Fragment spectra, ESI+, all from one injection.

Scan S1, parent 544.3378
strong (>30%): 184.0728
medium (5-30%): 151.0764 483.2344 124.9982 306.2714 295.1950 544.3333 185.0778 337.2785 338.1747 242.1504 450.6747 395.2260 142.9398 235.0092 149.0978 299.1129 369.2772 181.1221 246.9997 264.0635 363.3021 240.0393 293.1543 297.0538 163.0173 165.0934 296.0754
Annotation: Tentative composition C28H51NO7P+. A better scan would help confirm this. Retention 540 s.

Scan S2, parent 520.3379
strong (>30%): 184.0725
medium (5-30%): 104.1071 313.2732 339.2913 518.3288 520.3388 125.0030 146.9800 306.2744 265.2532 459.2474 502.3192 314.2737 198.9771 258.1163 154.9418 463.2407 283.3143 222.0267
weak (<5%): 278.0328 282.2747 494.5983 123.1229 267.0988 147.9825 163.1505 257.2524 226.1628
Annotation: Probably LPC 18:2, C26H50NO7P, as [M+H]+. (p = 0.73). Retention 541 s.

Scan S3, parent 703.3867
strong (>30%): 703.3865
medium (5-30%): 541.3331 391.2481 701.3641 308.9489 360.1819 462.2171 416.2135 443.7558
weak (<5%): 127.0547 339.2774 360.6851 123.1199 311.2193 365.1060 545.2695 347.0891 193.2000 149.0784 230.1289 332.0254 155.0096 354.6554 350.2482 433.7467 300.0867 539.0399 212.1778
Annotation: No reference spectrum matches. No formula scored well. Neutral losses: C6H10O5 to 541.3331. Low-mass fragments fit 127.0547 C10H7+. Retention 543 s.

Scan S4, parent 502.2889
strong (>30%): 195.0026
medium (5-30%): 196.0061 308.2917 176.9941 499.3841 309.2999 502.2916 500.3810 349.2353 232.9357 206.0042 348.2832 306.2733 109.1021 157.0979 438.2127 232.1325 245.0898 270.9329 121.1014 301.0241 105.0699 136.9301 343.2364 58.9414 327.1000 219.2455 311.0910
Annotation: Peaks explained: 308.2917 C18H39NNaO+, 245.0898 C9H19NaO4P+, 232.1325 C14H18NO2+, 195.0026 C3H9NaO6P+, 121.1014 C9H13+, 105.0699 C8H9+. Tentative composition C23H46NNaO7P+. Class: Glycerophospholipids. (p = 0.72). Retention 545 s.
Possible structures for C23H46NO7P [M+Na]+ (probability): GP-NAE 18:1, CCCCCCCCC=CCCCCCCCC(=O)NCCOP(=O)(O)OCC(O)CO: 30%; other: 70%

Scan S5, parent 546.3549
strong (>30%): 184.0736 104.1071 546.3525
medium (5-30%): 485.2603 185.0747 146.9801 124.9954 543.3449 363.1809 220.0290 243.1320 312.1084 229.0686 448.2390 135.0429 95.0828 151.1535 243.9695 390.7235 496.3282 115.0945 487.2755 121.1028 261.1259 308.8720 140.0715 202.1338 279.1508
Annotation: C28H53NO7P+; most likely C28H52NO7P as [M+H]+. No structure assigned. (p = 0.78). Retention 553 s.

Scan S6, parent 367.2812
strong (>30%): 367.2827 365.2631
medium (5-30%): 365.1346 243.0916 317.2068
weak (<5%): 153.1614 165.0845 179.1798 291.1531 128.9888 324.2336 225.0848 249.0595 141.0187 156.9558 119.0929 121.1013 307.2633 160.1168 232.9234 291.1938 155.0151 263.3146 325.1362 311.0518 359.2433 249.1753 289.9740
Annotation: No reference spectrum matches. No formula scored well. Low-mass fragments fit 141.0187 C6H5O4+, 121.1013 C9H13+. Retention 579 s.

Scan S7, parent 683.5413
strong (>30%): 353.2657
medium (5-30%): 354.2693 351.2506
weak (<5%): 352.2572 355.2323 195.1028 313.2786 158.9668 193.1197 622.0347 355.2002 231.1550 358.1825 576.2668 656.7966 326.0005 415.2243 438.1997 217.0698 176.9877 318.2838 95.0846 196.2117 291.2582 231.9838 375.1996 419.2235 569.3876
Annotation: Tentative composition C38H76NaO8+. This spectrum alone may not be enough to confirm it. (p = 0.57). Retention 682 s.

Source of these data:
Organisms in the study include: Homo sapiens, Rattus norvegicus
Instrument: maXis
Preparation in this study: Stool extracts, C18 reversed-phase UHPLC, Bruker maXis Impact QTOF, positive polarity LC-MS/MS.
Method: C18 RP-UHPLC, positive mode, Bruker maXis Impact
Material: stool
Project: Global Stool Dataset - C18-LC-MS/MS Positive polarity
